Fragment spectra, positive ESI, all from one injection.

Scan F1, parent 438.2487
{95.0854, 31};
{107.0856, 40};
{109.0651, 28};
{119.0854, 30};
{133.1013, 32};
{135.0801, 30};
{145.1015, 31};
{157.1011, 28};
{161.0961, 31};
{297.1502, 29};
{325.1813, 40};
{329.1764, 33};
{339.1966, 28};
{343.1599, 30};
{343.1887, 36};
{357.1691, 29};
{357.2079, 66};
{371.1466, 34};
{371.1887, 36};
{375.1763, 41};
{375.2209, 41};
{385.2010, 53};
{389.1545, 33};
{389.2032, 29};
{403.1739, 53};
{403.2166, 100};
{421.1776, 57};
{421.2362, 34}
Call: Likely formula C23H32O7 ([M+NH4]+, ion C23H36NO7+). Elutes at 8.4 min.

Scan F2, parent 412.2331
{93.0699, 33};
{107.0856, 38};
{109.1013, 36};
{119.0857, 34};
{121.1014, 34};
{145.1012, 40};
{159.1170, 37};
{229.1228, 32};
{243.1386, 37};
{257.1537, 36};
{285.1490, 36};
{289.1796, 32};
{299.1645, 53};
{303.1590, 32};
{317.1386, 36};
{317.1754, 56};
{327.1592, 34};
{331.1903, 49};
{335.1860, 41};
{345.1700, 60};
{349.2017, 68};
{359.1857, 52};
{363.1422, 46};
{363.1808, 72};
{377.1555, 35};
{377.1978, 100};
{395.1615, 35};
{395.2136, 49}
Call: Likely formula C21H30O7 ([M+NH4]+, ion C21H34NO7+). Elutes at 8.5 min.
Annotated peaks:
93.0699 C7H9+
107.0856 C8H11+
109.1013 C8H13+
119.0857 C9H11+
121.1014 C9H13+
145.1012 C11H13+
159.1170 C12H15+
285.1490 C18H21O3+
289.1796 C18H25O3+
299.1645 C19H23O3+
303.1590 C18H23O4+
317.1386 C18H21O5+ (C3H13NO2 lost)
317.1754 C19H25O4+ (C2H9NO3 lost)
327.1592 C20H23O4+ (CH11NO3 lost)
331.1903 C20H27O4+ (CH7NO3 lost)
335.1860 C19H27O5+ (C2H7NO2 lost)
345.1700 C20H25O5+ (CH9NO2 lost)
349.2017 C20H29O5+ (CH5NO2 lost)
359.1857 C21H27O5+ (2 H2O + NH3 lost)
363.1808 C20H27O6+ (CH7NO lost)

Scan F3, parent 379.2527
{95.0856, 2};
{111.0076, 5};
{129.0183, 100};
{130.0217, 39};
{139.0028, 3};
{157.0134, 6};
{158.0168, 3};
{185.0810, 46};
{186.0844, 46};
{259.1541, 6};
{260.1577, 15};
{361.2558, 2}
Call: [M+NH4]+ of C18H32O7; best candidate, uncertain: Tributyl citrate, CCCCOC(=O)CC(O)(CC(=O)OCCCC)C(=O)OCCCC. Likely class: Carboxylic acids and derivatives. What was isolated is the M+1 isotope of that ion. Elutes at 10.6 min.

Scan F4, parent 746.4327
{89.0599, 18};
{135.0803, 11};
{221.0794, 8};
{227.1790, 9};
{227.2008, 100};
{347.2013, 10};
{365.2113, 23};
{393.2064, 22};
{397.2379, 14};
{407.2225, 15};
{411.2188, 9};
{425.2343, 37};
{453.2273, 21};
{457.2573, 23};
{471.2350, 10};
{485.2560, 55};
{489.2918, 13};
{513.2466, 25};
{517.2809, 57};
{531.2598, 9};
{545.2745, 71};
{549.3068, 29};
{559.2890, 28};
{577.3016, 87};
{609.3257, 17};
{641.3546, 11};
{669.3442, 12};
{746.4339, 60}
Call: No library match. Formula: undetermined. Small ions: 135.0803 C9H11O+, 89.0599 C4H9O2+. Possible markers: 89.0599 (polyethylene glycol unit). Elutes at 10.6 min.

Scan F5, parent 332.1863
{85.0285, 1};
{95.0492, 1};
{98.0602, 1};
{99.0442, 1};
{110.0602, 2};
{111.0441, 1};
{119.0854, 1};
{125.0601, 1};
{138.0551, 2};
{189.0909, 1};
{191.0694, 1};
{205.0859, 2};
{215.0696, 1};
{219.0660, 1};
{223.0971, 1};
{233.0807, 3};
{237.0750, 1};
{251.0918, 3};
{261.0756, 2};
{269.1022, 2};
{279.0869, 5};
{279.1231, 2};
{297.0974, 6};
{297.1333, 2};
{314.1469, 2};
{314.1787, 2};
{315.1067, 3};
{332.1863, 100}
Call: Best ion formula, uncertain: C19H26NO4+. Another ion of the same compound would help confirm this. Elutes at 0.7 min.
Annotated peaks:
85.0285 C4H5O2+
95.0492 C6H7O+
98.0602 C5H8NO+
99.0442 C5H7O2+
110.0602 C6H8NO+
111.0441 C6H7O2+
119.0854 C9H11+
125.0601 C7H9O2+
138.0551 C7H8NO2+
189.0909 C12H13O2+
205.0859 C12H13O3+
215.0696 C13H11O3+
219.0660 C12H11O4+
223.0971 C12H15O4+
233.0807 C13H13O4+ (C6H13N lost)
332.1863 C19H26NO4+ (precursor)

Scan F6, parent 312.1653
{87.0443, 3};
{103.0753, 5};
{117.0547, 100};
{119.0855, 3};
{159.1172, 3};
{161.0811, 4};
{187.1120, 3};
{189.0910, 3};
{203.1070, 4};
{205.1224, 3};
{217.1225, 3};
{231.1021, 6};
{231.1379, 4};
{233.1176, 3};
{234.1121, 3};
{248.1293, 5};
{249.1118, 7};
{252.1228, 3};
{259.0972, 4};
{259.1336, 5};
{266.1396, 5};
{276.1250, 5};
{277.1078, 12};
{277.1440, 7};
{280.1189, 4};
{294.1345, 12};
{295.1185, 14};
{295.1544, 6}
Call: Tentatively COC(=O)COCCOCCOCCOCC(=O)OC or a related isomer (C12H22O8, [M+NH4]+). Elutes at 4.5 min.
Annotated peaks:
103.0753 C5H11O2+
117.0547 C5H9O3+
161.0811 C7H13O4+
Candidates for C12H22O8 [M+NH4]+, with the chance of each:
COC(=O)COCCOCCOCCOCC(=O)OC 0.16
O=C(O)CCOCCOCCOCCOCCC(=O)O 0.06
other 0.78

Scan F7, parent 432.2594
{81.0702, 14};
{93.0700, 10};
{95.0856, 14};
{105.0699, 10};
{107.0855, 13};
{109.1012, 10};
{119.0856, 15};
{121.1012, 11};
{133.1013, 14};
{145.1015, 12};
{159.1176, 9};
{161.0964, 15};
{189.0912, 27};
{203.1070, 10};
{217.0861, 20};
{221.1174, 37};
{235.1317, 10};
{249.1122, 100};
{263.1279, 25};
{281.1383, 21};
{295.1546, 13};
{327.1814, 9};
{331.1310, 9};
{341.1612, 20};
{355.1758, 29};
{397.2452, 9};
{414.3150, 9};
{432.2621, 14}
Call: Likely formula C21H34O8 ([M+NH4]+, ion C21H38NO8+). This scan alone may not settle the call. Elutes at 9.8 min.
Annotated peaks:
81.0702 C6H9+
93.0700 C7H9+
95.0856 C7H11+
105.0699 C8H9+
107.0855 C8H11+
109.1012 C8H13+
119.0856 C9H11+
121.1012 C9H13+
133.1013 C10H13+
145.1015 C11H13+
159.1176 C12H15+
161.0964 C11H13O+
189.0912 C12H13O2+
203.1070 C13H15O2+
217.0861 C13H13O3+
221.1174 C13H17O3+
327.1814 C17H27O6+
355.1758 C18H27O7+ (C3H11NO lost)
432.2621 C21H38NO8+ (precursor)

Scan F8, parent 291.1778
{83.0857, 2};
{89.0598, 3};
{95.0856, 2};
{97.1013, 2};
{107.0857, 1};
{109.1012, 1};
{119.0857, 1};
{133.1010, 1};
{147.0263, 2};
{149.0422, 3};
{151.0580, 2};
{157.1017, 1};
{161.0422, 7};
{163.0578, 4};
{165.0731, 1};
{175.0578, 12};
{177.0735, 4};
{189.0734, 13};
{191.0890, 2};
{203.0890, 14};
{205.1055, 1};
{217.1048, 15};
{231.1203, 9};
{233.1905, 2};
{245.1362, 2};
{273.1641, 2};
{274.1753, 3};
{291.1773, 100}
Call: Best ion formula, uncertain: C18H27OS+. Elutes at 10.5 min.
Annotated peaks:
83.0857 C6H11+
95.0856 C7H11+
97.1013 C7H13+
107.0857 C8H11+
109.1012 C8H13+
119.0857 C9H11+
133.1010 C10H13+
147.0263 C9H7S+
149.0422 C9H9S+
151.0580 C9H11S+
157.1017 C12H13+
161.0422 C10H9S+
163.0578 C10H11S+
165.0731 C10H13S+
175.0578 C11H11S+
177.0735 C11H13S+
189.0734 C12H13S+
191.0890 C12H15S+
203.0890 C13H15S+ (C5H12O lost)
205.1055 C13H17S+ (C5H10O lost)
217.1048 C14H17S+ (C4H10O lost)
231.1203 C15H19S+ (C3H8O lost)
233.1905 C16H25O+ (C2H2S lost)
245.1362 C16H21S+ (C2H6O lost)
274.1753 C18H26S+•
291.1773 C18H27OS+ (precursor)

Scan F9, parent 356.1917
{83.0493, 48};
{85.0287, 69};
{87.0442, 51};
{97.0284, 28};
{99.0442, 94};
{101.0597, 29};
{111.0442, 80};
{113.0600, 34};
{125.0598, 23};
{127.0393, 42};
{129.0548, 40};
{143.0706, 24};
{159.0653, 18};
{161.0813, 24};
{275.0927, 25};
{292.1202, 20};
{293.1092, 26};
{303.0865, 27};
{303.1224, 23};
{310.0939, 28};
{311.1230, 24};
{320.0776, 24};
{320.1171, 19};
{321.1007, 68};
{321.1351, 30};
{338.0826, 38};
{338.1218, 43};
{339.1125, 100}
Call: Likely formula C14H26O9 ([M+NH4]+, ion C14H30NO9+). Elutes at 1.6 min.
Annotated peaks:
83.0493 C5H7O+
85.0287 C4H5O2+
87.0442 C4H7O2+
97.0284 C5H5O2+
99.0442 C5H7O2+
101.0597 C5H9O2+
111.0442 C6H7O2+
113.0600 C6H9O2+
125.0598 C7H9O2+
127.0393 C6H7O3+
129.0548 C6H9O3+
143.0706 C7H11O3+
159.0653 C7H11O4+
161.0813 C7H13O4+

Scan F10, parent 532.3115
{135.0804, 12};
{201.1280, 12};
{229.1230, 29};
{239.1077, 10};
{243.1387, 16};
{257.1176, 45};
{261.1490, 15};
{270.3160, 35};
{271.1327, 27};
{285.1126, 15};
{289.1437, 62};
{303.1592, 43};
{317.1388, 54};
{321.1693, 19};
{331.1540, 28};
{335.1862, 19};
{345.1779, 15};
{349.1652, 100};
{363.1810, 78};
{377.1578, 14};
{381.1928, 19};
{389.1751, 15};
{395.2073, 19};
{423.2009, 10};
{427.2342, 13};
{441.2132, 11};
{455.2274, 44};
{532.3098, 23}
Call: Best ion formula, uncertain: C26H46NO10+. This scan alone may not settle the call. Some main peaks are unassigned, so the spectrum may be mixed. Elutes at 10.1 min.

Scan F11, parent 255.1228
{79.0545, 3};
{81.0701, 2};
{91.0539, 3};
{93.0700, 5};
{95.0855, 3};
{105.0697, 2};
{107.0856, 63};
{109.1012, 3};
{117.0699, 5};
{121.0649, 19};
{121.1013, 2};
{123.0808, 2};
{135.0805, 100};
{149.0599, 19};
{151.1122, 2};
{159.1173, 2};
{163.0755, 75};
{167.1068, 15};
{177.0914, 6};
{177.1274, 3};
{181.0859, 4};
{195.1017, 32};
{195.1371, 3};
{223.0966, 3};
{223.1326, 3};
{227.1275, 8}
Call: Likely formula C13H18O5 ([M+H]+, ion C13H19O5+). Elutes at 9.0 min.
Annotated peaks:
93.0700 C7H9+
107.0856 C8H11+
117.0699 C9H9+
121.0649 C8H9O+
135.0805 C9H11O+
149.0599 C9H9O2+
163.0755 C10H11O2+ (C3H8O3 lost)
167.1068 C10H15O2+ (C3H4O3 lost)
177.0914 C11H13O2+ (C2H6O3 lost)
195.1017 C11H15O3+ (C2H4O2 lost)
227.1275 C12H19O4+ (CO lost)

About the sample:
Source given for the study: environmental samples
MS platform: Q Exactive
Study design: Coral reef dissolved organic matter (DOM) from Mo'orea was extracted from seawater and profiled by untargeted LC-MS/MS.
Material: seawater DOM (PPL extract)
Method: Q Exactive LC-MS/MS, PPL extract
Setting: coral reef, Mo'orea
Title: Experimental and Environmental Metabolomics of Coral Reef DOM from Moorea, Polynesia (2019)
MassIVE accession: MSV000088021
